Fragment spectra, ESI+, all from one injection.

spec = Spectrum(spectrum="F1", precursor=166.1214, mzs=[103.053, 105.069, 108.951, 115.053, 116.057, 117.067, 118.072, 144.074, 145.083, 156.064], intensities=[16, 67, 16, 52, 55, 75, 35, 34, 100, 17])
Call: Best ion formula, uncertain: C10H16NO+. Some main peaks are unassigned, so the spectrum may be mixed. Retention 1.8 min.

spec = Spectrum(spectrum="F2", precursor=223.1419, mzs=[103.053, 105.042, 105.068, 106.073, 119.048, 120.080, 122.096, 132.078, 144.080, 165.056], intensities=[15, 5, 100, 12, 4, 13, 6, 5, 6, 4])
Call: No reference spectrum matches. Ranked ion formulas (unconfirmed): C12H19N2O2+ 0.27. By mass alone: 122.096 C8H12N+. Retention 3.7 min.

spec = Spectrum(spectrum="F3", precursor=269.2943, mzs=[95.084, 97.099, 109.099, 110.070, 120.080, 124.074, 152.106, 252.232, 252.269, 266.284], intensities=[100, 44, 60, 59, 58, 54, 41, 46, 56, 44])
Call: Best ion formula, uncertain: C17H37N2+. This ion alone may not settle the call. Some main peaks are unassigned, so the spectrum may be mixed. Retention 4.4 min.

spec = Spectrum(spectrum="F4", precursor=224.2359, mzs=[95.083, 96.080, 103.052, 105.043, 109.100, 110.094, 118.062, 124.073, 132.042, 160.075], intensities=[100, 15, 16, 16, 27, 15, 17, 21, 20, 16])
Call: Best ion formula, uncertain: C15H30N+. Retention 4.4 min.
Fragment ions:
  m/z 95.083 C7H11+ (C8H19N lost)
  m/z 96.080 C6H10N+ (C9H20 lost)
  m/z 109.100 C8H13+ (C7H17N lost)
  m/z 110.094 C7H12N+ (C8H18 lost)

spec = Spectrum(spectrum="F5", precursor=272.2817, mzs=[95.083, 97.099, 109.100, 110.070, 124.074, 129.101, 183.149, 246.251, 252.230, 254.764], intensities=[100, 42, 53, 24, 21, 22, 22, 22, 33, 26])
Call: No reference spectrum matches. No formula scored well. Retention 4.5 min.

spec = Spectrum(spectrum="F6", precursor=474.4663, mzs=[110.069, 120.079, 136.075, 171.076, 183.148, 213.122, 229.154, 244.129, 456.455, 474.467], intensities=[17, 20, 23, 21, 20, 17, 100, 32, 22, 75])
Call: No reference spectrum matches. No formula scored well. Precursor loses H2O to 456.455. Retention 4.5 min.

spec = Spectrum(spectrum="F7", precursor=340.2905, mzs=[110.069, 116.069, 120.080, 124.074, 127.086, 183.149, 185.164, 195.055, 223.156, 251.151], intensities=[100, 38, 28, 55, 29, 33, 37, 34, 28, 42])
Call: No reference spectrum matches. No formula scored well. By mass alone: 120.080 C8H10N+, 116.069 C5H10NO2+. Retention 4.5 min.

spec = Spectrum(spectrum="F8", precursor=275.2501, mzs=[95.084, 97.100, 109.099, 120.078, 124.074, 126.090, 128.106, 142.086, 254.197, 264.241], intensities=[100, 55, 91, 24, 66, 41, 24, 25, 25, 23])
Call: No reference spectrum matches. No formula scored well. Retention 4.7 min.

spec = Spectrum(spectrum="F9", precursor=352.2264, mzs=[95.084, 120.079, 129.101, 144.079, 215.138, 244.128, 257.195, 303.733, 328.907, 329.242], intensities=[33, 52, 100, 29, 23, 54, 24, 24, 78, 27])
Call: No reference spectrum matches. No formula scored well. Retention 4.9 min.

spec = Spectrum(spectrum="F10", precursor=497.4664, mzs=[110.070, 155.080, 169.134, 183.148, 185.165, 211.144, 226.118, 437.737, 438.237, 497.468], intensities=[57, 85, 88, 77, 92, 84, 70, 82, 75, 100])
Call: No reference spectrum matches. No formula scored well. Retention 5.1 min.

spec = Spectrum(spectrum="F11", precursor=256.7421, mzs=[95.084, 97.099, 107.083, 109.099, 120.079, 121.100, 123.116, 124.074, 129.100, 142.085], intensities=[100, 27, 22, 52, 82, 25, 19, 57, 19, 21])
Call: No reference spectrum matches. No formula scored well. Retention 5.2 min.

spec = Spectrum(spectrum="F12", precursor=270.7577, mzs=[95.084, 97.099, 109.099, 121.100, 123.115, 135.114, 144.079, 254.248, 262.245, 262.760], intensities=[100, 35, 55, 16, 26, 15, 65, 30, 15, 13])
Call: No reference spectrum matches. No formula scored well. Retention 5.5 min.

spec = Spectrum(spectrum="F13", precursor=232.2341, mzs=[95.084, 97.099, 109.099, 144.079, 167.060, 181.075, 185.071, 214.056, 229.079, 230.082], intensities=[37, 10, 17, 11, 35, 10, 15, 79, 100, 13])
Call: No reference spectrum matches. No formula scored well. Retention 5.6 min.

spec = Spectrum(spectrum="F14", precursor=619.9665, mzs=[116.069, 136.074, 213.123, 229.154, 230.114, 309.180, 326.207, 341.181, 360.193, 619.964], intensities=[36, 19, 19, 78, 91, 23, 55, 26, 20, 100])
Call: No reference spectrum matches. No formula scored well. By mass alone: 116.069 C5H10NO2+. Retention 5.8 min.

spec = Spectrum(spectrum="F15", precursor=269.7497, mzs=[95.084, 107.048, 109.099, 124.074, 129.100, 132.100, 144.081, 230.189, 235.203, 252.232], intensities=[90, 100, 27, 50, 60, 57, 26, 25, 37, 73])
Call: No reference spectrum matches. No formula scored well. Retention 6.1 min.

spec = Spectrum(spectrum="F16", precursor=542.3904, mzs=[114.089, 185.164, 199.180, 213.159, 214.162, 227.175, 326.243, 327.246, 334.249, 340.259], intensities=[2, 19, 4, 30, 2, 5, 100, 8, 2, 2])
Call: Likely formula C27H51N5O6 ([M+H]+, ion C27H52N5O6+). A better scan would help confirm this. Retention 6.8 min.
Fragment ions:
  m/z 185.164 C10H21N2O+
  m/z 213.159 C11H21N2O2+
  m/z 326.243 C17H32N3O3+

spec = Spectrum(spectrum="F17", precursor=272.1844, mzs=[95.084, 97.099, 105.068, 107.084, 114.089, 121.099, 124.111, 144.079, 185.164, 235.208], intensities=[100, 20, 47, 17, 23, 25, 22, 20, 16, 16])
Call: Best ion formula, uncertain: C14H26NO4+. Retention 6.8 min.
Fragment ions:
  m/z 95.084 C7H11+ (C7H15NO4 lost)
  m/z 97.099 C7H13+ (C7H13NO4 lost)
  m/z 105.068 C8H9+ (C6H17NO4 lost)
  m/z 107.084 C8H11+ (C6H15NO4 lost)
  m/z 114.089 C6H12NO+ (C8H14O3 lost)
  m/z 121.099 C9H13+ (C5H13NO4 lost)
  m/z 124.111 C8H14N+ (C6H12O4 lost)
  m/z 144.079 C10H10N+ (C4H16O4 lost)

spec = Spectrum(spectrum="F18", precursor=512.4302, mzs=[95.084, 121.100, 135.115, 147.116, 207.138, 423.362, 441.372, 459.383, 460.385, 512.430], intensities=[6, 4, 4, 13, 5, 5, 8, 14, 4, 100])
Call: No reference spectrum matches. Ranked ion formulas (unconfirmed): C30H58NO5+ 0.89. If right, neutral C30H57NO5, [M+H]+. Under C30H58NO5+: assigned ions: 459.383 C30H51O3+, 441.372 C30H49O2+, 423.362 C30H47O+, 207.138 C13H19O2+, 147.116 C11H15+, 135.115 C10H15+, 121.100 C9H13+, 95.084 C7H11+. Retention 8.0 min.

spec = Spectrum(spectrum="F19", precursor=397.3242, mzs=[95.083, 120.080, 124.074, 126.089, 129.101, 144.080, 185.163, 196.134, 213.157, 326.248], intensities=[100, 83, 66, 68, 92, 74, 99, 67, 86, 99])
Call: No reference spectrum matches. No formula scored well. By mass alone: 144.080 C10H10N+, 120.080 C8H10N+. Retention 8.1 min.

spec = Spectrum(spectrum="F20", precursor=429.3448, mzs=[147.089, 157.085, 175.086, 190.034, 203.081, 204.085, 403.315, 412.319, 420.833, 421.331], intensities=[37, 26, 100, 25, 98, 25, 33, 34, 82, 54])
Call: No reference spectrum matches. No formula scored well. Precursor loses NH3 to 412.319. Retention 8.3 min.

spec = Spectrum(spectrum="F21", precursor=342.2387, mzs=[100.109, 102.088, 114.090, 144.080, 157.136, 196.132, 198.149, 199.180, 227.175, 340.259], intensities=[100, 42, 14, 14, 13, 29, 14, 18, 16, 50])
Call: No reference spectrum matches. No formula scored well. By mass alone: 100.109 C6H14N+. Retention 8.6 min.

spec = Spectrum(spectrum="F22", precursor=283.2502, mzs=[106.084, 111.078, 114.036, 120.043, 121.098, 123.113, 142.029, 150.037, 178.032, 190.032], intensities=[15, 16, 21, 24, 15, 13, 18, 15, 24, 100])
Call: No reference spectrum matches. No formula scored well. Retention 8.7 min.

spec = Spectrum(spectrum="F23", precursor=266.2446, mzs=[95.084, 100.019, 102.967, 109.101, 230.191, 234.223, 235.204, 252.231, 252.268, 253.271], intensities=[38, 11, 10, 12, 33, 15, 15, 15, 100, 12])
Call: Best ion formula, uncertain: C15H33NNaO+. This ion alone may not settle the call. Some main peaks are unassigned, so the spectrum may be mixed. Retention 9.4 min.

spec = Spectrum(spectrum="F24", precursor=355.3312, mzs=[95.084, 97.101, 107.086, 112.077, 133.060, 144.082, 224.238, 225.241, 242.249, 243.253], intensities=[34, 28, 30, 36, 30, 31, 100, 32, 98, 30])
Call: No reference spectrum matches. No formula scored well. By mass alone: 107.086 C8H11+, 97.101 C7H13+. Retention 9.5 min.

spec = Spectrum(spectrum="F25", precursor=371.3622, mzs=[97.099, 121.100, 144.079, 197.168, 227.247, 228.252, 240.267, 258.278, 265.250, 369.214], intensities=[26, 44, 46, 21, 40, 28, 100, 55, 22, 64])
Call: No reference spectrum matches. No formula scored well. By mass alone: 97.099 C7H13+. Retention 10.7 min.

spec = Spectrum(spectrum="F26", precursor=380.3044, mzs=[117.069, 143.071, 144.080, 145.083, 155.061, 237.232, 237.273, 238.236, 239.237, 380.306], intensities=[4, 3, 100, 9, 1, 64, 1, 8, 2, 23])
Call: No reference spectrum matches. Ranked ion formulas (unconfirmed): C25H38N3+ 0.50. Retention 10.9 min.

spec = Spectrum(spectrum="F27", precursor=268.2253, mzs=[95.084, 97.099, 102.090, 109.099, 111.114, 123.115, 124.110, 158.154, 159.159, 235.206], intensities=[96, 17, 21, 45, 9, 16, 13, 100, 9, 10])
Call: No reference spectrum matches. No formula scored well. By mass alone: 97.099 C7H13+. Retention 11.2 min.

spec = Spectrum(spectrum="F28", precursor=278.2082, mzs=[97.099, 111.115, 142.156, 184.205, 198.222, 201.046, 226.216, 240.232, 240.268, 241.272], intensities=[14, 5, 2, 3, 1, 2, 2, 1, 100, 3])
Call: Best ion formula, uncertain: C15H29NNaO2+. This ion alone may not settle the call. Some main peaks are unassigned, so the spectrum may be mixed. Retention 11.4 min.

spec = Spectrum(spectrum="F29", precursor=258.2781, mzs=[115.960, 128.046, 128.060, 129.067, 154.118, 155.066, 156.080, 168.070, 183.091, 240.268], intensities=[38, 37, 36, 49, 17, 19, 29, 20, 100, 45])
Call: Best ion formula, uncertain: C16H36NO+. Some main peaks are unassigned, so the spectrum may be mixed. Retention 11.5 min.

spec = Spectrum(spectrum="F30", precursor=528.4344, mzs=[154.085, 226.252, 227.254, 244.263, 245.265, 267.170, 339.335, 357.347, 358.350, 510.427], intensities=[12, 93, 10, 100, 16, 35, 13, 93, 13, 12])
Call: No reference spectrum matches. Ranked ion formulas (unconfirmed): C29H58N3O5+ 0.21. Retention 11.7 min.

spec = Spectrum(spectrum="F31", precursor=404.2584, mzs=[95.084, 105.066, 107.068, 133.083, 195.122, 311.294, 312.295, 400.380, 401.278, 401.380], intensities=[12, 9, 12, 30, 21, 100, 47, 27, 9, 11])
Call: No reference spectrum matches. No formula scored well. By mass alone: 107.068 C4H11O3+. Retention 12.6 min.

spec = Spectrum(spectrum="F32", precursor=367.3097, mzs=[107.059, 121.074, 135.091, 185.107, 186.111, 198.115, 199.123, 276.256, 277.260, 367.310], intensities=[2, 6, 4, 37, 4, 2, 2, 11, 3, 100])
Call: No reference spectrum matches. Ranked ion formulas (unconfirmed): C25H39N2+ 0.45. Retention 14.9 min.

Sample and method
Species: Xenorhabdus
Acquired on: impact
Preparation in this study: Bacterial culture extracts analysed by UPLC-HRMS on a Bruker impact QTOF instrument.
Data set: Xenorhabdus Photorhabdus GoetheUni
